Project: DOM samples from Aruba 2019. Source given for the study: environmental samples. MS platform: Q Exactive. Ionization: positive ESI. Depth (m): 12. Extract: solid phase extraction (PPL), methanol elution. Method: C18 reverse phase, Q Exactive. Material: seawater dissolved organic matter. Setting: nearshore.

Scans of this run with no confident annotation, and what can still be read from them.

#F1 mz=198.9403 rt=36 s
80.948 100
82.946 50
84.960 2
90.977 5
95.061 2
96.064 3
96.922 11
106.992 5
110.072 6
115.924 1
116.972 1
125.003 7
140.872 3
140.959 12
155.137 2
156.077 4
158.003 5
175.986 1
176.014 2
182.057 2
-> Reads as inorganic or metal-containing ion.

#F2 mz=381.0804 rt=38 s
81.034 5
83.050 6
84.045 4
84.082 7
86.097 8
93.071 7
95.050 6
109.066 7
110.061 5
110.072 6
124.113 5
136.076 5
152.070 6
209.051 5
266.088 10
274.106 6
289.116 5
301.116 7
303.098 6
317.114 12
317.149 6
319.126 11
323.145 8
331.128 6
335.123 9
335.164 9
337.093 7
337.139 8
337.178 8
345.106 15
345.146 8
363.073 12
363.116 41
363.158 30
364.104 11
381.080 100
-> Fragments with one fitting formula: 152.070 C8H10NO2+, 124.113 C8H14N+, 110.061 C6H8NO+, 95.050 C6H7O+, 81.034 C5H5O+.

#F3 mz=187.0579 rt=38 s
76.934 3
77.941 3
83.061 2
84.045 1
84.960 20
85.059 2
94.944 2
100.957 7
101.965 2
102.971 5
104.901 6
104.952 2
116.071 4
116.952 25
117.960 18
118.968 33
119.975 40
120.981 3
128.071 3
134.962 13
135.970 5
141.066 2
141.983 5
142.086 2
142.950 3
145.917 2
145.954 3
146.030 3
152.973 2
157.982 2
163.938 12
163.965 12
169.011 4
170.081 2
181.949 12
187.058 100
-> Ion formula probably C6H12NaO5+. This spectrum alone may not be enough to confirm it. Much of the strong signal is not assigned to this ion.

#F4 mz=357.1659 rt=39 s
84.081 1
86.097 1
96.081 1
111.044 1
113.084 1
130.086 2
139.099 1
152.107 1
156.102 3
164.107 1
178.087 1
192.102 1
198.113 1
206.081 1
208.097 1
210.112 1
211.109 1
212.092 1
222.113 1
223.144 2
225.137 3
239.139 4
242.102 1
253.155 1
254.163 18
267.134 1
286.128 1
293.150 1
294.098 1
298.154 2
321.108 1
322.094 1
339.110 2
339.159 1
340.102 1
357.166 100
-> Candidate ion formulas, none certain: C16H25N2O7+ (78% of fragment height). If right, neutral C16H24N2O7, [M+H]+. Under C16H25N2O7+: main product ions: 293.150 C15H21N2O4+, 242.102 C11H16NO5+, 239.139 C12H19N2O3+, 223.144 C12H19N2O2+, 211.109 C10H15N2O3+, 206.081 C11H12NO3+, 198.113 C10H16NO3+, 192.102 C11H14NO2+, 156.102 C8H14NO2+, 130.086 C6H12NO2+, 96.081 C6H10N+, 86.097 C5H12N+.

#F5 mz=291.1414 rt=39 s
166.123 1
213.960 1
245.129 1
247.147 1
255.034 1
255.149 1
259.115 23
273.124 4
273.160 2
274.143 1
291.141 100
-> Likely calcium adduct ion: CaC11H27N2O2S+.

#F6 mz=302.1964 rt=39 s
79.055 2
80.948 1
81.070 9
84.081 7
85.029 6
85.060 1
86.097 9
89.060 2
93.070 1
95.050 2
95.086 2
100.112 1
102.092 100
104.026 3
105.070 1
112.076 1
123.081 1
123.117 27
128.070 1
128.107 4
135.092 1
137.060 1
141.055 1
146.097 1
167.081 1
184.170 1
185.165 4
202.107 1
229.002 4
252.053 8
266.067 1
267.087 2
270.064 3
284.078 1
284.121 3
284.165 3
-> Candidate ion formulas, none certain: C15H28NO5+ (59% of fragment height). If right, neutral C15H27NO5, [M+H]+. Under C15H28NO5+: fragments: 128.107 C7H14NO+, 123.117 C9H15+, 102.092 C5H12NO+, 86.097 C5H12N+, 85.029 C4H5O2+, 84.081 C5H10N+, 81.070 C6H9+.

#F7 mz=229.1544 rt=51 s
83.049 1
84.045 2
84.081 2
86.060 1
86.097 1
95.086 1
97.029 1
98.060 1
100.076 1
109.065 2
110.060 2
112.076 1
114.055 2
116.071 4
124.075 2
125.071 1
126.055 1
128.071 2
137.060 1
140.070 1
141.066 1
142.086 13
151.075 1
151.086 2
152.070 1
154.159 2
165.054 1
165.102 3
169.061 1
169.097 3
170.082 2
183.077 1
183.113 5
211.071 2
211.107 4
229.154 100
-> Ion formula probably C11H21N2O3+. This spectrum alone may not be enough to confirm it.
Peak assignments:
- 83.049 C5H7O+
- 84.045 C4H6NO+
- 84.081 C5H10N+
- 86.060 C4H8NO+
- 86.097 C5H12N+
- 95.086 C7H11+
- 97.029 C5H5O2+
- 98.060 C5H8NO+
- 100.076 C5H10NO+
- 109.065 C7H9O+
- 110.060 C6H8NO+
- 112.076 C6H10NO+
- 114.055 C5H8NO2+
- 116.071 C5H10NO2+
- 124.075 C7H10NO+
- 125.071 C6H9N2O+
- 126.055 C6H8NO2+
- 128.071 C6H10NO2+
- 137.060 C8H9O2+
- 140.070 C7H10NO2+
- 141.066 C6H9N2O2+
- 142.086 C7H12NO2+
- 151.075 C9H11O2+
- 151.086 C8H11N2O+
- 152.070 C8H10NO2+
- 154.159 C10H20N+
- 165.102 C9H13N2O+
- 169.097 C8H13N2O2+
- 170.082 C8H12NO3+
- 183.113 C9H15N2O2+
- 229.154 C11H21N2O3+ precursor
Structure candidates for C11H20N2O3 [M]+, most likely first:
- Tmap, CC(C(=O)N1CCCC1C(=O)[O-])[N+](C)(C)C (0.20)
- none of these (0.80)

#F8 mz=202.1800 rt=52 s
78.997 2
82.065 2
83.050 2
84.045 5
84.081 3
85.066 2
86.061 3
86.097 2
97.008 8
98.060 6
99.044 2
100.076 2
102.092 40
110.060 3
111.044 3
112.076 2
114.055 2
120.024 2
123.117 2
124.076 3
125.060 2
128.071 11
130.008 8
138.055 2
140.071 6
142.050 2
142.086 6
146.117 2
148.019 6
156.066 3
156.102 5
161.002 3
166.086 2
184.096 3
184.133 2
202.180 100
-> Ion formula probably C11H24NO2+. This spectrum alone may not be enough to confirm it.
Peak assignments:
- 82.065 C5H8N+
- 83.050 C5H7O+
- 84.045 C4H6NO+
- 84.081 C5H10N+
- 85.066 C5H9O+
- 86.061 C4H8NO+
- 86.097 C5H12N+
- 98.060 C5H8NO+
- 99.044 C5H7O2+
- 100.076 C5H10NO+
- 102.092 C5H12NO+
- 123.117 C9H15+
- 146.117 C7H16NO2+
- 202.180 C11H24NO2+ precursor
Structure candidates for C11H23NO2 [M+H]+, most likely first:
- 4-Hydroxy-1-(2-hydroxyethyl)-2,2,6,6-tetramethylpiperidine, CC1(C)CC(O)CC(C)(C)N1CCO (0.20)
- none of these (0.80)

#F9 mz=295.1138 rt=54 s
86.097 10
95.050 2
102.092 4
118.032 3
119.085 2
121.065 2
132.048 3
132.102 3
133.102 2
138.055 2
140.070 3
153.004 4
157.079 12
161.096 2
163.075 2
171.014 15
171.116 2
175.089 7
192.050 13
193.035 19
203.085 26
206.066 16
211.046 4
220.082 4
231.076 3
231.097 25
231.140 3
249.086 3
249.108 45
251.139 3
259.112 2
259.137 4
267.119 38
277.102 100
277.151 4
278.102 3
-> Losses from the precursor: CO to 267.119, CH2O2 to 249.108, CH2O2 + H2O to 231.097. Fragments with one fitting formula: 86.097 C5H12N+.

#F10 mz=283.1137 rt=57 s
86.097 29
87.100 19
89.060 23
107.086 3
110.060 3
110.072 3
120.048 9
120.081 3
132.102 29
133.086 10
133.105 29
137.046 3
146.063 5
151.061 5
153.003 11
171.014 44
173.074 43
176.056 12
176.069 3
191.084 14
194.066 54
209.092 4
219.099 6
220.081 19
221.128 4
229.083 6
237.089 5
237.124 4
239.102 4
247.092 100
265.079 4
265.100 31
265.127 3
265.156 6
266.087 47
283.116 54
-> Losses from the precursor: NH3 to 266.087, 2 H2O to 247.092. Fragments with one fitting formula: 133.086 C6H13O3+, 89.060 C4H9O2+. Commonly read as 89.060 (polyethylene glycol unit), though other structures fit.

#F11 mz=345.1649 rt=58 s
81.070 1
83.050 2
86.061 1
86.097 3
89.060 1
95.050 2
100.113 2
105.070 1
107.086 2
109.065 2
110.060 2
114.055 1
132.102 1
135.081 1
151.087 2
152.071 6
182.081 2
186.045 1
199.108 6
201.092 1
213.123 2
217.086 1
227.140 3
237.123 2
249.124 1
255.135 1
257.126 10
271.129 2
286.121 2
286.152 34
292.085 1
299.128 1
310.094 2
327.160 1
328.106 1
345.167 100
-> Ion formula probably C15H25N2O7+.
Peak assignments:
- 83.050 C5H7O+
- 86.097 C5H12N+
- 95.050 C6H7O+
- 100.113 C6H14N+
- 107.086 C8H11+
- 109.065 C7H9O+
- 110.060 C6H8NO+
- 151.087 C8H11N2O+
- 152.071 C8H10NO2+
- 182.081 C9H12NO3+
- 199.108 C9H15N2O3+
- 213.123 C10H17N2O3+
- 227.140 C11H19N2O3+
- 237.123 C12H17N2O3+
- 257.126 C12H19NO5+•
- 271.129 C12H19N2O5+
- 286.152 C13H22N2O5+•
- 345.167 C15H25N2O7+ precursor
Structure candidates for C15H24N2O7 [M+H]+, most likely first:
- COC1=C(NC(C(=O)O)C(C)C)CC(O)(CO)CC1=NCC(=O)O (0.15)
- none of these (0.85)

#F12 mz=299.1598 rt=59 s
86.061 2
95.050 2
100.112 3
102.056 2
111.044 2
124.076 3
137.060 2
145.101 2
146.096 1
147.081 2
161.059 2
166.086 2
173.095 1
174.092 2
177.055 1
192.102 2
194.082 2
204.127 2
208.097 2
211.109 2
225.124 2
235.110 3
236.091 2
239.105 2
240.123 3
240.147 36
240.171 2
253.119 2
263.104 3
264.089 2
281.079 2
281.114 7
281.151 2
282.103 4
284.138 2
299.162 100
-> Ion formula probably C14H23N2O5+.
Peak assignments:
- 86.061 C4H8NO+
- 95.050 C6H7O+
- 100.112 C6H14N+
- 102.056 C4H8NO2+
- 111.044 C6H7O2+
- 124.076 C7H10NO+
- 137.060 C8H9O2+
- 145.101 C11H13+
- 147.081 C10H11O+
- 161.059 C10H9O2+
- 166.086 C9H12NO2+
- 173.095 C12H13O+
- 174.092 C11H12NO+
- 192.102 C11H14NO2+
- 194.082 C10H12NO3+
- 208.097 C11H14NO3+
- 225.124 C11H17N2O3+
- 236.091 C12H14NO4+
- 240.123 C12H18NO4+
- 240.147 C12H20N2O3+•
- 253.119 C12H17N2O4+
- 299.162 C14H23N2O5+ precursor

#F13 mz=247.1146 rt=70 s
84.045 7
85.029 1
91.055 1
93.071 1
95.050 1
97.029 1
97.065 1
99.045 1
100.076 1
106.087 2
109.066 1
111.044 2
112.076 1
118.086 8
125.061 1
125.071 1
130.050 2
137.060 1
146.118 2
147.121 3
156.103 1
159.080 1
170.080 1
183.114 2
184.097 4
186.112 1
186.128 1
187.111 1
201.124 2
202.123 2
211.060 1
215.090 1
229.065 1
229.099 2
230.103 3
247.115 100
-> Ion formula probably C9H20NaO6+. This ion alone may not settle the call.

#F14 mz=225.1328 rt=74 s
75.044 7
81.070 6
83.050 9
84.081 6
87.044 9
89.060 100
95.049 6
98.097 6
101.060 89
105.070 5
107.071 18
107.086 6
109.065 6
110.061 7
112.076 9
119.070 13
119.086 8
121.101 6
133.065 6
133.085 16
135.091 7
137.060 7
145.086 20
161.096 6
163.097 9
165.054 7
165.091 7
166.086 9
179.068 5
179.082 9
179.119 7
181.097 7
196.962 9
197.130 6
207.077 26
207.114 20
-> Fragments with one fitting formula: 166.086 C9H12NO2+, 163.097 C7H15O4+, 135.091 C8H11N2+, 119.086 C9H11+, 119.070 C5H11O3+, 112.076 C6H10NO+, 109.065 C7H9O+, 107.086 C8H11+, 105.070 C8H9+, 98.097 C6H12N+, 95.049 C6H7O+, 89.060 C4H9O2+, 84.081 C5H10N+, 83.050 C5H7O+, 81.070 C6H9+, 75.044 C3H7O2+. Commonly read as 89.060 (polyethylene glycol unit), though other structures fit. Candidate ion formulas, none certain: C9H21O6+ (44% of fragment height).

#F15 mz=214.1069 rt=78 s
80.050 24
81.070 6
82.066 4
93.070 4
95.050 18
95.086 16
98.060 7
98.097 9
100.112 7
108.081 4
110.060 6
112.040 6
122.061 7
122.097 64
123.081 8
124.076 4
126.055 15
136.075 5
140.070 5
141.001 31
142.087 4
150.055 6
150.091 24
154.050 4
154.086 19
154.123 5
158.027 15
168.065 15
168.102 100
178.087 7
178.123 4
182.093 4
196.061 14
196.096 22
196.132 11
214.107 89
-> Tentatively kainic acid, C=C(C)C1CNC(C(=O)O)C1CC(=O)O (C10H15NO4, [M+H]+).
Peak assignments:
- 80.050 C5H6N+
- 81.070 C6H9+
- 93.070 C7H9+
- 95.050 C6H7O+
- 95.086 C7H11+
- 98.060 C5H8NO+
- 98.097 C6H12N+
- 100.112 C6H14N+
- 108.081 C7H10N+
- 110.060 C6H8NO+
- 112.040 C5H6NO2+
- 122.061 C7H8NO+
- 122.097 C8H12N+
- 123.081 C8H11O+
- 124.076 C7H10NO+
- 126.055 C6H8NO2+
- 136.075 C8H10NO+
- 140.070 C7H10NO2+
- 142.087 C7H12NO2+
- 150.055 C8H8NO2+
- 150.091 C9H12NO+
- 154.050 C7H8NO3+
- 154.086 C8H12NO2+
- 168.102 C9H14NO2+
- 178.087 C10H12NO2+
- 214.107 C10H16NO4+ precursor
Structure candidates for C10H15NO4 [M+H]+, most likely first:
- kainic acid, C=C(C)C1CNC(C(=O)O)C1CC(=O)O (0.60)
- CC1(C)OC(=O)CC2C(C(=O)O)NCC21 (0.07)
- O=C(O)CC1C(C(=O)O)NCC1C1CC1 (0.05)
- none of these (0.28)

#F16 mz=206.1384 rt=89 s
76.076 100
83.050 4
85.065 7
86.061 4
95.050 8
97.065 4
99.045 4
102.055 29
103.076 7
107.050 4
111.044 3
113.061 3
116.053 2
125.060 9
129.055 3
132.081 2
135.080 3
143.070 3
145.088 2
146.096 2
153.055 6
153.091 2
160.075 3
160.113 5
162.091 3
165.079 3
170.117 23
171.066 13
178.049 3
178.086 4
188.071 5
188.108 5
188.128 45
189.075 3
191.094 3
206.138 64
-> Likely Dexpanthenol, CC(C)(CO)C(O)C(=O)NCCCO (C9H19NO4, [M+H]+). Class: Fatty Acyls.
Peak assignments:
- 76.076 C3H10NO+
- 85.065 C5H9O+
- 95.050 C6H7O+
- 102.055 C4H8NO2+ (piece *C(=O)NCCCO)
- 103.076 C5H11O2+ (piece *C(O)C(C)(C)CO)
- 107.050 C7H7O+
- 125.060 C7H9O2+
- 170.117 C9H16NO2+
- 188.128 C9H18NO3+
- 206.138 C9H20NO4+ precursor
Structure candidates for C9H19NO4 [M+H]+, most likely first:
- Dexpanthenol, CC(C)(CO)C(O)C(=O)NCCCO (0.81)
- none of these (0.19)
